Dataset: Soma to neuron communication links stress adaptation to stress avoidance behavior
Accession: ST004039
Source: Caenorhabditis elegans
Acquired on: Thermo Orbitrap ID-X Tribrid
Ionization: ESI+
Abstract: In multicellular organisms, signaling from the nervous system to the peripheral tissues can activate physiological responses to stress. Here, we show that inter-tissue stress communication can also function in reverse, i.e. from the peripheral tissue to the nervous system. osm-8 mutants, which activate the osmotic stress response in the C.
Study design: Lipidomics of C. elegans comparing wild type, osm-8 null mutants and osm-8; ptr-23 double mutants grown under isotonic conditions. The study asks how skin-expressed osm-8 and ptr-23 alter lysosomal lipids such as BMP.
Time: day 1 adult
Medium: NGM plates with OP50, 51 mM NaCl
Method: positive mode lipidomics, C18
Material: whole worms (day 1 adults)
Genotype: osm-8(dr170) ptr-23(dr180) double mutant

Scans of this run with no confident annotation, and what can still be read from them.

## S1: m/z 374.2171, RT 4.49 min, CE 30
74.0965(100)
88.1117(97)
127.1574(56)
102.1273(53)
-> Tentative composition C18H32NO7+. The spectrum may be mixed.

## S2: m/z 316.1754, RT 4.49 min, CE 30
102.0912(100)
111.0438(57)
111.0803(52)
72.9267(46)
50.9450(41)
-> Tentative composition C15H26NO6+. A better scan would help confirm this. The spectrum may be mixed.

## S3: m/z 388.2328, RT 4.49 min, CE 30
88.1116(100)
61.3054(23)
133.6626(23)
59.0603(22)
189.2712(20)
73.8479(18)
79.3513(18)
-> Tentative composition C19H34NO7+. Another ion of the same compound would help confirm this. Some main peaks are unassigned, so the spectrum may be mixed. The spectrum may be mixed.

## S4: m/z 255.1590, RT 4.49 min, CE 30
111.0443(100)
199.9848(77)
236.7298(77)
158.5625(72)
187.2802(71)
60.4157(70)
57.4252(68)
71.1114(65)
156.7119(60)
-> Tentative composition C14H23O4+. A better scan would help confirm this. Some main peaks are unassigned, so the spectrum may be mixed. The spectrum may be mixed.

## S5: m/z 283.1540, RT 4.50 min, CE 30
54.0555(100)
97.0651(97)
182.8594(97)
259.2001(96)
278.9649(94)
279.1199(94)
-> Tentative composition C15H23O5+. Another ion of the same compound would help confirm this. Some main peaks are unassigned, so the spectrum may be mixed. The spectrum may be mixed.

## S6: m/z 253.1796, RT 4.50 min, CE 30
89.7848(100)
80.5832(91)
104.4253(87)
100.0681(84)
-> Tentative composition C15H25O3+. A better scan would help confirm this. Some main peaks are unassigned, so the spectrum may be mixed. The spectrum may be mixed.

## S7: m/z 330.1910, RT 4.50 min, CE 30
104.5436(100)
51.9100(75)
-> Tentative composition C16H28NO6+. A better scan would help confirm this. Some main peaks are unassigned, so the spectrum may be mixed. The spectrum may be mixed.

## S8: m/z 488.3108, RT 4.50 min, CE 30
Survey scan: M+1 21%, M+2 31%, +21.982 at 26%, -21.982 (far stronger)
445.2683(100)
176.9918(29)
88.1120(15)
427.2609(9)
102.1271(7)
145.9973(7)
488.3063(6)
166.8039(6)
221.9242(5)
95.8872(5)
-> A weak lead: LPE O-18:1, C23H48NO6P, [M+Na]+.

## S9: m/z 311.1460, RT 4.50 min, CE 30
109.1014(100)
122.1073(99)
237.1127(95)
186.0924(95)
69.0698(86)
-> Tentative composition C14H24NaO6+. Another ion of the same compound would help confirm this. The spectrum may be mixed.

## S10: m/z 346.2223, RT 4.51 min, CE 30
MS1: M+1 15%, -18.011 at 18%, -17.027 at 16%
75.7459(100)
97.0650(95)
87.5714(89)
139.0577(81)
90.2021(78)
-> Tentative composition C17H32NO6+. A better scan would help confirm this. Some main peaks are unassigned, so the spectrum may be mixed.

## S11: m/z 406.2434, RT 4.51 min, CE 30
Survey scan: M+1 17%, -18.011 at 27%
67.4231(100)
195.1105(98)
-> Tentative composition C19H36NO8+. A better scan would help confirm this. Some main peaks are unassigned, so the spectrum may be mixed.

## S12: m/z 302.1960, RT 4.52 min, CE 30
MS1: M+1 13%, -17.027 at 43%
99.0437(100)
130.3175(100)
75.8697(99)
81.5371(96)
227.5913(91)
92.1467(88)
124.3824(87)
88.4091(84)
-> Composition C15H28NO5+; not identified further. A better scan would help confirm this. Some main peaks are unassigned, so the spectrum may be mixed.

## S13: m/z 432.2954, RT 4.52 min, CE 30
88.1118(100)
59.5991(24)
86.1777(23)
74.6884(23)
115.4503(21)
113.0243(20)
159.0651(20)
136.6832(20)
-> Tentative composition C22H42NO7+. A better scan would help confirm this. The spectrum may be mixed.

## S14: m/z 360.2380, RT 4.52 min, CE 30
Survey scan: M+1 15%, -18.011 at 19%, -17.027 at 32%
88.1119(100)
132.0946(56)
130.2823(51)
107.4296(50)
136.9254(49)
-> Tentative composition C18H34NO6+. A better scan would help confirm this.

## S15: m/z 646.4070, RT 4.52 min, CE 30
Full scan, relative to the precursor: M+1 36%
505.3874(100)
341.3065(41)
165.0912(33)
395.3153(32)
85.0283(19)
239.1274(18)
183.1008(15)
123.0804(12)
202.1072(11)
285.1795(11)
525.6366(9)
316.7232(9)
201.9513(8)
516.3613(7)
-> A weak lead: PE 28:3;O, C33H60NO9P, [M+H]+.

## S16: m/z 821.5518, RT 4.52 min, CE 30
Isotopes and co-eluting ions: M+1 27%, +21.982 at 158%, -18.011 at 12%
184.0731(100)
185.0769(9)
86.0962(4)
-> Likely the lipid PC 38:7;O (C46H78NO9P, [M+H]+). What was isolated is the M+1 isotope of that ion.

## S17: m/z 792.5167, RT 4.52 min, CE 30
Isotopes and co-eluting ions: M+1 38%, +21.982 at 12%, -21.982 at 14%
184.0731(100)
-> A weak lead: PC 36:7;O, C44H74NO9P, [M+H]+.

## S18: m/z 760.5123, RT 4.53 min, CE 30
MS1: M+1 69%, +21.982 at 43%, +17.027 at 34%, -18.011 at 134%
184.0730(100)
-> A weak lead: PS 34:2, C40H74NO10P, [M+H]+.

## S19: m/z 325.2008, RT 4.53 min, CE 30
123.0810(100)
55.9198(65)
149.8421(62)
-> Composition C18H29O5+; not identified further. A better scan would help confirm this. The spectrum may be mixed.
